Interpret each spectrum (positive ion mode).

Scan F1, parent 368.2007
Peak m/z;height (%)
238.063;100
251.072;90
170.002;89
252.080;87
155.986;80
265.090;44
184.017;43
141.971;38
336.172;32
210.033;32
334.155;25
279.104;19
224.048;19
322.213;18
Formula candidates: C18H30N3O3S+ (93% of fragment height). RT 2582 s.

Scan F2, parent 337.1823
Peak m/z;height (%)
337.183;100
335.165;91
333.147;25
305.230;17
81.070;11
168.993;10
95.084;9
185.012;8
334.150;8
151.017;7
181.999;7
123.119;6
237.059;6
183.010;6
Likely iron adduct ion: FeC18H33O2+. (p = 0.80). RT 2584 s.

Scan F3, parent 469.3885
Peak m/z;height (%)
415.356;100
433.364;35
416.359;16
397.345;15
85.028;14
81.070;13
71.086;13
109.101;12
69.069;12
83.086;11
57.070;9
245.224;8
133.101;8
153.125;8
Tentative composition C28H53O5+. (p = 0.65). RT 2587 s.
Ranked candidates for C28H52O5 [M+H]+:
  CCCCCCCC(O)CCCCCCC(C(=O)O)C(O)CCC1(O)CCC2(CCCC2)C1: 0.07
  CCCCCCCC(O)C=CC=C(CCCCC(CCC(=O)O)CCC(C)C)CC(O)CO (in silico): 0.04
  11-oxooctacosanedioic acid, O=C(O)CCCCCCCCCCCCCCCCC(=O)CCCCCCCCCC(=O)O: 0.03
  not listed: 0.86
Peak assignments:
  433.364 = C28H49O3+ (2 H2O lost)
  415.356 = C28H47O2+ (3 H2O lost)
  397.345 = C28H45O+ (H8O4 lost)
  133.101 = C10H13+
  109.101 = C8H13+
  85.028 = C4H5O2+
  83.086 = C6H11+
  81.070 = C6H9+
  71.086 = C5H11+
  69.069 = C5H9+
  57.070 = C4H9+

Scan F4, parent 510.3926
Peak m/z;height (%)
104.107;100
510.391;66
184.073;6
C26H57NO6P+; most likely C26H56NO6P as [M+H]+. No structure assigned. Class: Glycerophospholipids. (p = 0.97). RT 2588 s.
Peak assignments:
  510.391 = C26H57NO6P+ (precursor)
  184.073 = C5H15NO4P+
  104.107 = C5H14NO+

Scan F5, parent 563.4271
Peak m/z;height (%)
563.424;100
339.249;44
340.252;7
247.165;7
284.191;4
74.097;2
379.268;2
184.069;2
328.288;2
Tentative composition C32H60NaO6+. (p = 0.59). RT 2591 s.
Peak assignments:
  563.424 = C32H60NaO6+ (precursor)
  339.249 = C18H36NaO4+
  247.165 = C14H24NaO2+

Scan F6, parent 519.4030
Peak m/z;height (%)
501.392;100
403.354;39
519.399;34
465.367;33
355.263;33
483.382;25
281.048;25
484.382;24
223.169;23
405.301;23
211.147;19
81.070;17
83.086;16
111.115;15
Tentative composition C32H55O5+. (p = 0.62). RT 2592 s.
Peak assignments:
  519.399 = C32H55O5+ (precursor)
  501.392 = C32H53O4+ (H2O lost)
  483.382 = C32H51O3+ (2 H2O lost)
  405.301 = C25H41O4+
  403.354 = C27H47O2+
  223.169 = C14H23O2+
  211.147 = C16H19+
  83.086 = C6H11+
  81.070 = C6H9+

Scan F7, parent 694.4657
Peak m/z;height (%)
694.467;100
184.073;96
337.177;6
Tentative composition C35H69NO10P+. (p = 0.54). RT 2595 s.
Ranked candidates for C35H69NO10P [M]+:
  CCCCCCCCCCCC(=O)OC1C(COP(=O)(O)OCC[N+](C)(C)C)OC(OC)C1OC(=O)CCCCCCCCCCC: 0.22
  not listed: 0.78
Peak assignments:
  694.467 = C35H69NO10P+ (precursor)
  184.073 = C5H15NO4P+

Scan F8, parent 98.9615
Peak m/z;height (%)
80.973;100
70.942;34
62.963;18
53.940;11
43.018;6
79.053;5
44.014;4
Reads as inorganic or metal-containing ion. (p = 0.80). RT 2596 s.

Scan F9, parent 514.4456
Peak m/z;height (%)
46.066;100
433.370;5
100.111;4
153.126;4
Formula candidates: C30H60NO5+ (61% of fragment height). If C30H60NO5+: peaks explained: 433.370 C28H49O3+, 153.126 C10H17O+. RT 2598 s.

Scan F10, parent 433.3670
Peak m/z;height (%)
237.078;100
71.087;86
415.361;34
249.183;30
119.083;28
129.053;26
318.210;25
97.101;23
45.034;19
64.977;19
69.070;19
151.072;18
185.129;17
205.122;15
Tentative composition C28H49O3+. RT 2601 s.

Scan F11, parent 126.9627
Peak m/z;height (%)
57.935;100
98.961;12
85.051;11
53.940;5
Reads as inorganic or metal-containing ion. (p = 0.80). RT 2603 s.

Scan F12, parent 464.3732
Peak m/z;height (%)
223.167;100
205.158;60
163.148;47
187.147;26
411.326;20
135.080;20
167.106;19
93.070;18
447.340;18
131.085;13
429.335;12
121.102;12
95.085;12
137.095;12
Losses from the precursor: H2O + NH3 to 429.335. Formula candidates: C28H50NO4+ (88% of fragment height). If C28H50NO4+: fragment formulas: 429.335 C28H45O3+, 411.326 C28H43O2+, 223.167 C14H23O2+, 205.158 C14H21O+, 187.147 C14H19+, 167.106 C10H15O2+, 163.148 C12H19+, 137.095 C9H13O+, 135.080 C9H11O+, 131.085 C10H11+, 121.102 C9H13+, 95.085 C7H11+, 93.070 C7H9+. RT 2604 s.

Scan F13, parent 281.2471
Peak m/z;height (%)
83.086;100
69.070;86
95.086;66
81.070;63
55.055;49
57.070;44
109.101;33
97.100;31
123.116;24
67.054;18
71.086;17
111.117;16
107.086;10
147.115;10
Tentative composition C18H33O2+. This scan alone may not settle the call. (p = 0.83). RT 2606 s.
Peak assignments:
  147.115 = C11H15+
  123.116 = C9H15+
  111.117 = C8H15+
  109.101 = C8H13+
  107.086 = C8H11+
  97.100 = C7H13+
  95.086 = C7H11+
  83.086 = C6H11+
  81.070 = C6H9+
  71.086 = C5H11+
  69.070 = C5H9+
  67.054 = C5H7+
  57.070 = C4H9+
  55.055 = C4H7+

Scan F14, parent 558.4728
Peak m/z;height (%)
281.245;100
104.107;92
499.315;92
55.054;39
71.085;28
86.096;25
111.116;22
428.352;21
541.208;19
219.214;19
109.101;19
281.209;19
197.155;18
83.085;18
Tentative composition C32H64NO6+. (p = 0.56). RT 2607 s.
Peak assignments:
  281.245 = C18H33O2+
  281.209 = C17H29O3+
  197.155 = C12H21O2+
  111.116 = C8H15+
  109.101 = C8H13+
  104.107 = C5H14NO+
  86.096 = C5H12N+
  83.085 = C6H11+
  71.085 = C5H11+
  55.054 = C4H7+

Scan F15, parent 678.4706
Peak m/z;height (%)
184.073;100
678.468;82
C35H69NO9P+; most likely C35H68NO9P as [M+H]+. No structure assigned. Class: Glycerophospholipids. (p = 0.79). RT 2607 s.
Peak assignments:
  678.468 = C35H69NO9P+ (precursor)
  184.073 = C5H15NO4P+

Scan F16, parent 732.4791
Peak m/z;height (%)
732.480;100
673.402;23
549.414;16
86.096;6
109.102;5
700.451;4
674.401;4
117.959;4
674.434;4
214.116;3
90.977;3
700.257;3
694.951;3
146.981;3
Losses from the precursor: CH4O to 700.451, C3H9N to 673.402. Low-mass fragments fit 109.102 C8H13+, 86.096 C5H12N+. Formula candidates: C36H72NNaO10P+ (80% of fragment height). RT 2608 s.

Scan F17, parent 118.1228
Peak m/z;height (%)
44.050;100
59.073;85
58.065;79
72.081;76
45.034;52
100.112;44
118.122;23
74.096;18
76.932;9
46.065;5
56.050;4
[M+H]+ of C6H15NO, probably N,N-Diethylethanolamine, CCN(CC)CCO. Class: Organonitrogen compounds. (p = 0.80). RT 2615 s.
Ranked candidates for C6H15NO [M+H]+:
  N,N-Diethylethanolamine, CCN(CC)CCO: 0.80
  not listed: 0.20
Peak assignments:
  118.122 = C6H16NO+ (precursor)
  100.112 = C6H14N+ (H2O lost)
  74.096 = C4H12N+ (C2H4O lost)
  72.081 = C4H10N+ (C2H6O lost)
  58.065 = C3H8N+ (C3H8O lost)
  56.050 = C3H6N+ (C3H10O lost)
  46.065 = C2H8N+ (C4H8O lost)
  45.034 = C2H5O+ (C4H11N lost)
  44.050 = C2H6N+ (C4H10O lost)

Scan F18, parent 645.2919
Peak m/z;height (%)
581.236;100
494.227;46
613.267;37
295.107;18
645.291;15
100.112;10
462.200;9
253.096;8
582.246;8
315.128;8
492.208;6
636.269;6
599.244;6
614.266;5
Tentative composition C35H41N4O8+. Class: Tetrapyrroles and derivatives. (p = 0.62). RT 2617 s.
Peak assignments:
  645.291 = C35H41N4O8+ (precursor)
  613.267 = C34H37N4O7+ (CH4O lost)
  581.236 = C33H33N4O6+ (C2H8O2 lost)
  494.227 = C27H32N3O6+
  462.200 = C26H28N3O5+
  315.128 = C12H19N4O6+
  295.107 = C17H15N2O3+
  253.096 = C15H13N2O2+
  100.112 = C6H14N+

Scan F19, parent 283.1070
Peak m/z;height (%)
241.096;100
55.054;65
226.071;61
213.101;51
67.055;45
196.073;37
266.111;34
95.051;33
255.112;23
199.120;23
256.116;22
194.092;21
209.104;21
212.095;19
Tentative composition C16H15N2O3+. (p = 0.62). RT 2617 s.
Peak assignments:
  255.112 = C15H15N2O2+ (CO lost)
  241.096 = C14H13N2O2+ (C2H2O lost)
  213.101 = C13H13N2O+ (C3H2O2 lost)
  67.055 = C5H7+
  55.054 = C4H7+

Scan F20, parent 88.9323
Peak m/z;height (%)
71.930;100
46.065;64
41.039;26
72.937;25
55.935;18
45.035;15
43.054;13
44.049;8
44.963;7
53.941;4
Likely iron adduct ion: FeHO2+. (p = 0.97). RT 2618 s.

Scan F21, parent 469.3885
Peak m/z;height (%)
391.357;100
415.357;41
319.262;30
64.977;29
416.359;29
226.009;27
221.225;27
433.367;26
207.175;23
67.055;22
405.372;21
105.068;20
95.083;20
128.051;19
Losses from the precursor: 2 H2O to 433.367, 3 H2O to 415.357, CH2O2 + H2O to 405.372. Low-mass fragments fit 67.055 C5H7+. RT 2621 s.

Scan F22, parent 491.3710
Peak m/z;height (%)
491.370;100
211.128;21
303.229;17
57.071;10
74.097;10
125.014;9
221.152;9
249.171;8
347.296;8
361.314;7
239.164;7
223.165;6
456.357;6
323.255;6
Low-mass fragments fit 74.097 C4H12N+. RT 2621 s.

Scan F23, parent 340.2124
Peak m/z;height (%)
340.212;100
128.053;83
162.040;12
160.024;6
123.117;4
Tentative composition C18H30NO5+. This spectrum alone may not be enough to confirm it. RT 2622 s.

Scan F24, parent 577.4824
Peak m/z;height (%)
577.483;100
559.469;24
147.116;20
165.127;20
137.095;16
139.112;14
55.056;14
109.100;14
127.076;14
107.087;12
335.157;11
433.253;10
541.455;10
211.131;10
Tentative composition C36H65O5+. This spectrum alone may not be enough to confirm it. (p = 0.53). RT 2623 s.
Peak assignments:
  577.483 = C36H65O5+ (precursor)
  559.469 = C36H63O4+ (H2O lost)
  211.131 = C12H19O3+
  165.127 = C11H17O+
  147.116 = C11H15+
  139.112 = C9H15O+
  137.095 = C9H13O+
  127.076 = C7H11O2+
  109.100 = C8H13+

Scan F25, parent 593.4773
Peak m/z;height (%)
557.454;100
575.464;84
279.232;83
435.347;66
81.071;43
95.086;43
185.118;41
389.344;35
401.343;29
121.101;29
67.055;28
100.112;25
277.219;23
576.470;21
Tentative composition C36H65O6+. (p = 0.74). RT 2624 s.
Peak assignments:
  575.464 = C36H63O5+ (H2O lost)
  557.454 = C36H61O4+ (2 H2O lost)
  435.347 = C27H47O4+
  401.343 = C27H45O2+
  389.344 = C26H45O2+
  279.232 = C18H31O2+
  185.118 = C10H17O3+
  121.101 = C9H13+
  95.086 = C7H11+
  67.055 = C5H7+

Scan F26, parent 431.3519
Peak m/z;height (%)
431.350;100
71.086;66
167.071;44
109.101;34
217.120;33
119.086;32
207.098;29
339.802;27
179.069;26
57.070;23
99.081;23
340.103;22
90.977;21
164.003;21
Tentative composition C28H47O3+. RT 2626 s.

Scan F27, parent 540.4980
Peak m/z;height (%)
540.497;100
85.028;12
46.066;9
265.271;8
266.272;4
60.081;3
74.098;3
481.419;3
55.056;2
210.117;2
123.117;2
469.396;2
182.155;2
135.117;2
Tentative composition C33H66NO4+. RT 2630 s.

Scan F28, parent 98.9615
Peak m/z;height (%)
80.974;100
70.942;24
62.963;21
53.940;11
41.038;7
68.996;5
Reads as inorganic or metal-containing ion. (p = 0.80). RT 2630 s.

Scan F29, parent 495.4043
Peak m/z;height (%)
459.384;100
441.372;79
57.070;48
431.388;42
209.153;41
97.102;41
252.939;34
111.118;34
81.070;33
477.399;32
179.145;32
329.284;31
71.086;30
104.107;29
Tentative composition C30H55O5+. (p = 0.80). RT 2634 s.
Peak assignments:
  459.384 = C30H51O3+ (2 H2O lost)
  441.372 = C30H49O2+ (3 H2O lost)
  431.388 = C29H51O2+ (CH2O2 + H2O lost)
  209.153 = C13H21O2+
  111.118 = C8H15+
  97.102 = C7H13+
  81.070 = C6H9+
  71.086 = C5H11+
  57.070 = C4H9+

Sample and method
Source: Homo sapiens
MS platform: 6545 Q-TOF LC/MS
Study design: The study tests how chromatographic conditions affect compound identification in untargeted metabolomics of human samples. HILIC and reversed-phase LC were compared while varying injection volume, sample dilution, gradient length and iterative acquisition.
Study: Metabolomics Workbench ST001753 - GNPS Modifying Chromatography Conditions for Improved Unknown Feature Identification in Untargeted Metabolomics
Tags: GNPS
MassIVE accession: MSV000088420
